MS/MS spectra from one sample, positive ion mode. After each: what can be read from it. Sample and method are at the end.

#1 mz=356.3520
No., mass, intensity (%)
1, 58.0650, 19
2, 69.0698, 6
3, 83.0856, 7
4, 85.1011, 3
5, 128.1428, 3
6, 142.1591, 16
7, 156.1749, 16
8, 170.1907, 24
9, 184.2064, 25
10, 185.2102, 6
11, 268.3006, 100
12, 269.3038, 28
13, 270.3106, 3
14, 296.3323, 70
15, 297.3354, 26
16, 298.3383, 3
Likely formula C22H45NO2 ([M+H]+, ion C22H46NO2+). (p = 0.88). Retention 37.9 min.
Annotated peaks: m/z 58.0650 C3H8N+; m/z 69.0698 C5H9+; m/z 83.0856 C6H11+; m/z 142.1591 C9H20N+; m/z 156.1749 C10H22N+; m/z 170.1907 C11H24N+; m/z 184.2064 C12H26N+; m/z 268.3006 C18H38N+ loss of C4H8O2; m/z 296.3323 C20H42N+ loss of C2H4O2

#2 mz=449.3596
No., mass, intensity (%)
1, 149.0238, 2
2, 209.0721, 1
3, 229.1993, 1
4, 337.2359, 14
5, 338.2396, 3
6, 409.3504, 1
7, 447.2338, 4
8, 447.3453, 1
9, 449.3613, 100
[M+Na]+ of C26H50O4; a weak lead is bis (2ethylhexyl) sebacate, CCCCC(CC)COC(=O)CCCCCCCCC(=O)OCC(CC)CCCC or something close to it. (p = 0.58). Retention 37.4 min.
Annotated peaks: m/z 337.2359 C18H34NaO4+; m/z 449.3613 C26H50NaO4+ (precursor)
Structure candidates for C26H50O4 [M+Na]+, most likely first: bis (2ethylhexyl) sebacate, CCCCC(CC)COC(=O)CCCCCCCCC(=O)OCC(CC)CCCC 8%; Dioctyl sebacate, CCCCCCCCOC(=O)CCCCCCCCC(=O)OCCCCCCCC 6%; bis(6-methylheptyl) decanedioate, CC(C)CCCCCOC(=O)CCCCCCCCC(=O)OCCCCCC(C)C 4%; none of these 82%

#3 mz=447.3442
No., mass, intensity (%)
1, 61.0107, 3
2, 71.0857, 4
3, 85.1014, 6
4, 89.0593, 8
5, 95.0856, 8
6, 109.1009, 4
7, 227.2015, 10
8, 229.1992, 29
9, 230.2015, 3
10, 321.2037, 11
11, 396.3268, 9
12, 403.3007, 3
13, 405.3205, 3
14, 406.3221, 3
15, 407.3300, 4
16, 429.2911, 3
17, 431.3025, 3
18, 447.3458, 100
Tentative composition C26H48NaO4+. (p = 0.55). Retention 37.9 min.
Annotated peaks: m/z 71.0857 C5H11+; m/z 85.1014 C6H13+; m/z 95.0856 C7H11+; m/z 109.1009 C8H13+; m/z 227.2015 C14H27O2+; m/z 321.2037 C17H30NaO4+; m/z 447.3458 C26H48NaO4+ (precursor)

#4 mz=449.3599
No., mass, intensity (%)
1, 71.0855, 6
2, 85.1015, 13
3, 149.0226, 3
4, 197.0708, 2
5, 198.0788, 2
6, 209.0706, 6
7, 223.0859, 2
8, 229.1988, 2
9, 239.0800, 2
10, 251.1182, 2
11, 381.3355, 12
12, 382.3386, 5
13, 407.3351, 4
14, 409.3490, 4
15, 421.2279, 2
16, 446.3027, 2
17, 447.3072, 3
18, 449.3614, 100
By mass alone: 85.1015 C6H13+, 71.0855 C5H11+. No confident formula. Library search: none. Retention 36.7 min.

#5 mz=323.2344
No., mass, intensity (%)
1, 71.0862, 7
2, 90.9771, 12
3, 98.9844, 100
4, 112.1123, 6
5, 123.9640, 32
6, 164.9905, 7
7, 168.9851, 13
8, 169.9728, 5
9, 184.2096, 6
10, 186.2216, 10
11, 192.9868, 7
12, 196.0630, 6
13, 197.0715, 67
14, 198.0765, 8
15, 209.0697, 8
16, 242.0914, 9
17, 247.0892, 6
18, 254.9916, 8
Tentative composition C16H36O4P+. Retention 37.1 min.

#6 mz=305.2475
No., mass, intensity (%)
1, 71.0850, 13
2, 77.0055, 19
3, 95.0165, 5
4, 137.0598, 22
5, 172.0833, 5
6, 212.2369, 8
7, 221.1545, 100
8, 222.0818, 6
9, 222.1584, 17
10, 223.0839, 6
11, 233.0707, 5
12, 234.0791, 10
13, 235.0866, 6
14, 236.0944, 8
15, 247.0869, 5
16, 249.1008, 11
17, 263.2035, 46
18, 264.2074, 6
Likely formula C20H32O2 ([M+H]+, ion C20H33O2+). (p = 0.83). Retention 36.7 min.
Annotated peaks: m/z 71.0850 C5H11+; m/z 137.0598 C8H9O2+; m/z 221.1545 C14H21O2+ loss of C6H12

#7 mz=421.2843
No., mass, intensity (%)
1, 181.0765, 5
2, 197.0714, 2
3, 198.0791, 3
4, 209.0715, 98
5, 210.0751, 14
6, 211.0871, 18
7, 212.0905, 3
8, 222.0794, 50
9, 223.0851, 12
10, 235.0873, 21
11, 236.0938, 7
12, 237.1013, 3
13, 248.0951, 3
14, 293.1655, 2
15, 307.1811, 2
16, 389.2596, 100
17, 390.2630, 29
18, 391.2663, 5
Likely formula C27H36N2O2 ([M+H]+, ion C27H37N2O2+). (p = 0.79). Retention 38.0 min.
Annotated peaks: m/z 181.0765 C12H9N2+; m/z 209.0715 C13H9N2O+; m/z 211.0871 C13H11N2O+; m/z 222.0794 C14H10N2O+•; m/z 235.0873 C15H11N2O+; m/z 389.2596 C26H33N2O+ loss of CH4O

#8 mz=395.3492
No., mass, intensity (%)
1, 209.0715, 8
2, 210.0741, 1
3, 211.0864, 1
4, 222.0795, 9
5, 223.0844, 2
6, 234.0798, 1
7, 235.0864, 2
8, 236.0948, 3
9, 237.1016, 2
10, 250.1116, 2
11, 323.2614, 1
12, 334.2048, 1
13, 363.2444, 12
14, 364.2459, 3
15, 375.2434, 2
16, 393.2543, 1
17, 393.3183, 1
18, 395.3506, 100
No confident formula. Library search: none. Retention 37.4 min.

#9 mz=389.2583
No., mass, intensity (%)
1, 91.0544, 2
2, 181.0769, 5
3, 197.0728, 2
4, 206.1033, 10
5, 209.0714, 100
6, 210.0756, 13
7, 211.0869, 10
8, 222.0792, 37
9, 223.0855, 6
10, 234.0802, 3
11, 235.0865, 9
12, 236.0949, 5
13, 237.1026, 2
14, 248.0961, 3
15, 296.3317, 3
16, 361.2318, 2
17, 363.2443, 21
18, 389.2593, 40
Ranked ion formulas (unconfirmed): C26H33N2O+ (score 0.65, explains 79%). If right, neutral C26H32N2O, [M+H]+. If C26H33N2O+: fragment formulas: 363.2443 C24H31N2O+, 235.0865 C15H11N2O+, 211.0869 C13H11N2O+, 209.0714 C13H9N2O+, 181.0769 C12H9N2+. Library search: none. Retention 38.0 min.

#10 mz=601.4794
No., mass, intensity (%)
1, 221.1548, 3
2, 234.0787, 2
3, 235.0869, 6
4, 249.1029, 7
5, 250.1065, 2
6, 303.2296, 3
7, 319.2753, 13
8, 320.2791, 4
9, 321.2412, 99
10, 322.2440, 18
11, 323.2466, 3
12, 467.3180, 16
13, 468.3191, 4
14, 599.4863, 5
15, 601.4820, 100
Likely formula C36H66O5 ([M+Na]+, ion C36H66NaO5+). A better scan would help confirm this. (p = 0.74). Retention 37.6 min.

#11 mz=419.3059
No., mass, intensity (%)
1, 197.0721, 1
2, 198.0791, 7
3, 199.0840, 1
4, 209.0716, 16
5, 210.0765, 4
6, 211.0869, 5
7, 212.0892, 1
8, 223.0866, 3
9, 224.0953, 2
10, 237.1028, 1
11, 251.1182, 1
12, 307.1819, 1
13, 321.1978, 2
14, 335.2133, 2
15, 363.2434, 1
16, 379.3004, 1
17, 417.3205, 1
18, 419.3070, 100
Tentative composition C28H39N2O+. (p = 0.82). Retention 37.5 min.
Annotated peaks: m/z 197.0721 C12H9N2O+; m/z 198.0791 C12H10N2O+•; m/z 209.0716 C13H9N2O+; m/z 211.0869 C13H11N2O+; m/z 223.0866 C14H11N2O+; m/z 224.0953 C14H12N2O+•; m/z 237.1028 C15H13N2O+; m/z 251.1182 C16H15N2O+; m/z 307.1819 C20H23N2O+; m/z 321.1978 C21H25N2O+ loss of C7H14; m/z 335.2133 C22H27N2O+ loss of C6H12; m/z 363.2434 C24H31N2O+ loss of C4H8; m/z 379.3004 C27H39O+ loss of CN2; m/z 419.3070 C28H39N2O+ (precursor)

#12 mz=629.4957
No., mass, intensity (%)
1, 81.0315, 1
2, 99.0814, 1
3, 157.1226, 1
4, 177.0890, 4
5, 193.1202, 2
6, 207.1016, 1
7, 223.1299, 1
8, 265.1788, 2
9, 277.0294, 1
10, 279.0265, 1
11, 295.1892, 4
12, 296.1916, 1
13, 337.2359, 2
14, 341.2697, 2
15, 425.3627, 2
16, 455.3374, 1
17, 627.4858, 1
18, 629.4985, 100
By mass alone: 99.0814 C6H11O+. No confident formula. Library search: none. Retention 36.6 min.

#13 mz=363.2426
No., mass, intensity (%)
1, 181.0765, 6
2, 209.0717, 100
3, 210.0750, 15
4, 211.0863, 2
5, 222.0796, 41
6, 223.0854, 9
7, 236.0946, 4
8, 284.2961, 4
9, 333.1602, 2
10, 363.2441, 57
Ranked ion formulas (unconfirmed): C24H31N2O+ (score 0.84, explains 69%). If right, neutral C24H30N2O, [M+H]+. If C24H31N2O+: fragment formulas: 209.0717 C13H9N2O+, 181.0765 C12H9N2+. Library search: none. Retention 37.8 min.

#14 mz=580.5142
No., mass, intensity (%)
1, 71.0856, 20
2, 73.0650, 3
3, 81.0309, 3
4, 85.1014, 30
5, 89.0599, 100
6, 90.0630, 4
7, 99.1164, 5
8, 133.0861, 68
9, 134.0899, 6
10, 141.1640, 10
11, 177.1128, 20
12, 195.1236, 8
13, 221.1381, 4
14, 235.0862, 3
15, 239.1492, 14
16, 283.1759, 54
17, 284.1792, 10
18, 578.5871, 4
Likely formula C32H66O7 ([M+NH4]+, ion C32H70NO7+). (p = 0.81). Retention 37.0 min.
Annotated peaks: m/z 71.0856 C5H11+; m/z 85.1014 C6H13+; m/z 99.1164 C7H15+; m/z 141.1640 C10H21+; m/z 195.1236 C8H19O5+; m/z 239.1492 C10H23O6+; m/z 283.1759 C12H27O7+
Structure candidates for C32H66O7 [M+NH4]+, most likely first: CCCCCCCCCCOCCOCCOCCOCCOCCOCCOCCCCCCCCCC 10%; CCCCCCCCCCCCCCCCCCCCOCCOCCOCCOCCOCCOCCO (in silico) 10%; none of these 80%

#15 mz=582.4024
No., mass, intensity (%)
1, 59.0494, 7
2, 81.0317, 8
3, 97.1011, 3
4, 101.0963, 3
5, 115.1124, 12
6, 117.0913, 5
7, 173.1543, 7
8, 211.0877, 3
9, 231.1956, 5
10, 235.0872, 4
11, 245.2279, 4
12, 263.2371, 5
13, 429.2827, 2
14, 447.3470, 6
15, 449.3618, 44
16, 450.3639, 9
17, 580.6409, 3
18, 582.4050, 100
By mass alone: 173.1543 C10H21O2+, 115.1124 C7H15O+, 97.1011 C7H13+, 59.0494 C3H7O+. No confident formula. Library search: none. Retention 37.6 min.

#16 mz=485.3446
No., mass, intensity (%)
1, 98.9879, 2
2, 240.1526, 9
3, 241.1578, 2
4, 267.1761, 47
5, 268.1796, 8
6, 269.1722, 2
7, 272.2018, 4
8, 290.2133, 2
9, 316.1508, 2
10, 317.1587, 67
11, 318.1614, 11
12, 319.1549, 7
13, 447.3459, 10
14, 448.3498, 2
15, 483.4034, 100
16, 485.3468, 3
Tentative composition C26H54NaO2S2+. (p = 0.61). Retention 37.9 min.
Annotated peaks: m/z 267.1761 C14H28NaOS+; m/z 317.1587 C14H30NaO2S2+; m/z 485.3468 C26H54NaO2S2+ (precursor)
Structure candidates for C26H54O2S2 [M+Na]+, most likely first: CCCCCCCCCCCCS(=O)CCS(=O)CCCCCCCCCCCC (in silico) 17%; none of these 83%

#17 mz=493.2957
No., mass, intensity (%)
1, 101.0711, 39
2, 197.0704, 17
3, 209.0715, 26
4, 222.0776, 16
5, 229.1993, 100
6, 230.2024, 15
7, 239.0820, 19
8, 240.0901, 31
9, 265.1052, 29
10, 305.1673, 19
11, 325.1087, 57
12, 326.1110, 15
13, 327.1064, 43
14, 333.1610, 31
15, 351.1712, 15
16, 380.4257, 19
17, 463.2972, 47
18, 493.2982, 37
By mass alone: 101.0711 C4H9N2O+. No confident formula. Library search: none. Retention 36.7 min.

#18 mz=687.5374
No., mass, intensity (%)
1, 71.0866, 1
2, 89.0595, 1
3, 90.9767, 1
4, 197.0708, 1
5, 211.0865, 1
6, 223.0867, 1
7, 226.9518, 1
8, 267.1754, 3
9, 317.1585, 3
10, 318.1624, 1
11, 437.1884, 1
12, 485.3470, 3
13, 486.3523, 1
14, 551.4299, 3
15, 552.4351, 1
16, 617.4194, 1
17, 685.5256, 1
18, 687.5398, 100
Tentative composition C37H76NaO9+. Another ion of the same compound would help confirm this. Retention 38.1 min.

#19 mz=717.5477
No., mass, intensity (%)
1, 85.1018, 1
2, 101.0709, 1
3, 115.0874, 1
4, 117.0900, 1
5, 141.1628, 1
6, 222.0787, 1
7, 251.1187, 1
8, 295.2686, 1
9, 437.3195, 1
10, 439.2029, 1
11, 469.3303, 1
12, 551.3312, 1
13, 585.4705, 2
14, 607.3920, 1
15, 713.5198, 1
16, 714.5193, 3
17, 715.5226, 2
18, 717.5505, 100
By mass alone: 115.0874 C5H11N2O+, 101.0709 C4H9N2O+, 85.1018 C6H13+. No confident formula. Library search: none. Retention 36.9 min.

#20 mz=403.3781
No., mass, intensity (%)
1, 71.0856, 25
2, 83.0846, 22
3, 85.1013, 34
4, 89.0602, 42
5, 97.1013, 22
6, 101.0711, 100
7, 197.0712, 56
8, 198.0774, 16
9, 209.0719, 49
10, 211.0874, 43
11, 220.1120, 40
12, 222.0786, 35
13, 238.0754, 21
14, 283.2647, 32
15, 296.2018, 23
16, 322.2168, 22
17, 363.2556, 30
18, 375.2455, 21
By mass alone: 101.0711 C4H9N2O+, 97.1013 C7H13+, 89.0602 C4H9O2+, 85.1013 C6H13+, 83.0846 C6H11+, 71.0856 C5H11+. Possible markers: 89.0602 (polyethylene glycol unit). No confident formula. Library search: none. Retention 36.5 min.

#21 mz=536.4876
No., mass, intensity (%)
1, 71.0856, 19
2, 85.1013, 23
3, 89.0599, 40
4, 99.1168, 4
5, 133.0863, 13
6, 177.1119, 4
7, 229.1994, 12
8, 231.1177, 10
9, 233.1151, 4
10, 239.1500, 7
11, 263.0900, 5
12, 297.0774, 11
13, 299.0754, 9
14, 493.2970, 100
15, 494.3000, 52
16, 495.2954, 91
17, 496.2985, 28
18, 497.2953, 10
By mass alone: 89.0599 C4H9O2+, 85.1013 C6H13+, 71.0856 C5H11+. Possible markers: 89.0599 (polyethylene glycol unit). No confident formula. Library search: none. Retention 37.5 min.

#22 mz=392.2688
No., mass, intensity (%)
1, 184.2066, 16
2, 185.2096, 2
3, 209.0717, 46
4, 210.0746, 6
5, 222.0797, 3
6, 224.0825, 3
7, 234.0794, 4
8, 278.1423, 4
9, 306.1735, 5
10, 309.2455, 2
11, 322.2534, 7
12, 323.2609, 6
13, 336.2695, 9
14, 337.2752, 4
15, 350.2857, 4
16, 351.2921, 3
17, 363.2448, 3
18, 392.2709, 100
Likely formula C25H33N3O ([M+H]+, ion C25H34N3O+). (p = 0.86). Retention 36.5 min.
Annotated peaks: m/z 184.2066 C12H26N+; m/z 209.0717 C13H9N2O+; m/z 224.0825 C13H10N3O+; m/z 322.2534 C23H32N+ loss of C2H2N2O; m/z 323.2609 C23H33N+•; m/z 336.2695 C24H34N+ loss of CN2O; m/z 363.2448 C24H31N2O+ loss of CH3N; m/z 392.2709 C25H34N3O+ (precursor)

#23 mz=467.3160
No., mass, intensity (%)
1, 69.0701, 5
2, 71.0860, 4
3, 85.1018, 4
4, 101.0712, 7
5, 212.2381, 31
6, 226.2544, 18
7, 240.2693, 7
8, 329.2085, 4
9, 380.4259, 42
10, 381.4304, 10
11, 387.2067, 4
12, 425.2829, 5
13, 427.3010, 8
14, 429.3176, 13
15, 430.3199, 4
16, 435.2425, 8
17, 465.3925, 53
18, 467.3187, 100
By mass alone: 101.0712 C4H9N2O+, 85.1018 C6H13+, 71.0860 C5H11+, 69.0701 C5H9+. No confident formula. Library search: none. Retention 37.6 min.

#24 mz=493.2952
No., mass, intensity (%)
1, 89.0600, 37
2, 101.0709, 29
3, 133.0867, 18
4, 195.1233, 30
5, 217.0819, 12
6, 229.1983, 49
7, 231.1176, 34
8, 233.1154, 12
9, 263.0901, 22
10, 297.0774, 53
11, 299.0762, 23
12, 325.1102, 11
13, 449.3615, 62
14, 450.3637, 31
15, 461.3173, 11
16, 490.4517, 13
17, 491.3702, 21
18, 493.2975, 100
By mass alone: 133.0867 C6H13O3+, 101.0709 C4H9N2O+, 89.0600 C4H9O2+. Possible markers: 133.0867 (polyethylene glycol unit), 89.0600 (polyethylene glycol unit). No confident formula. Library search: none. Retention 37.6 min.

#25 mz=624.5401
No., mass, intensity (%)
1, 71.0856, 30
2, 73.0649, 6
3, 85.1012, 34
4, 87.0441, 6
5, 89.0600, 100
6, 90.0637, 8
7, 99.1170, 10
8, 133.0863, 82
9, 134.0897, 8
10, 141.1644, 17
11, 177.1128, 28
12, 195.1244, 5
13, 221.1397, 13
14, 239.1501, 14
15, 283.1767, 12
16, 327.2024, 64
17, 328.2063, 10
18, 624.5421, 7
Tentative composition C34H74NO8+. Class: Organooxygen compounds. (p = 0.68). Retention 36.6 min.
Annotated peaks: m/z 71.0856 C5H11+; m/z 73.0649 C4H9O+; m/z 85.1012 C6H13+; m/z 87.0441 C4H7O2+; m/z 99.1170 C7H15+; m/z 141.1644 C10H21+; m/z 195.1244 C8H19O5+; m/z 239.1501 C10H23O6+; m/z 283.1767 C12H27O7+; m/z 327.2024 C14H31O8+; m/z 624.5421 C34H74NO8+ (precursor)
Structure candidates for C34H70O8 [M+NH4]+, most likely first: CCCCCCCCCCOCCOCCOCCOCCOCCOCCOCCOCCCCCCCCCC 30%; CC(C)CCCC(C)CCCC(C)CCCC(C)CCOCCOCCOCCOCCOCCOCCOCCO 6%; CCCCCCCCCCCCCCCCCCCCOCCOCCOCCOCCOCCOCCOCCO (in silico) 6%; none of these 58%

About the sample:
Sample origin: Pseudomonas aurantiaca
Instrument: maXis
Study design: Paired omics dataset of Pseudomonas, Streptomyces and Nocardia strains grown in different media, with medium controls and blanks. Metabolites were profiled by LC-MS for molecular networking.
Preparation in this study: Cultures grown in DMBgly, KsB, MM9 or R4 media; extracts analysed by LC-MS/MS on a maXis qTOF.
Run details: strain: PB-St2
Study: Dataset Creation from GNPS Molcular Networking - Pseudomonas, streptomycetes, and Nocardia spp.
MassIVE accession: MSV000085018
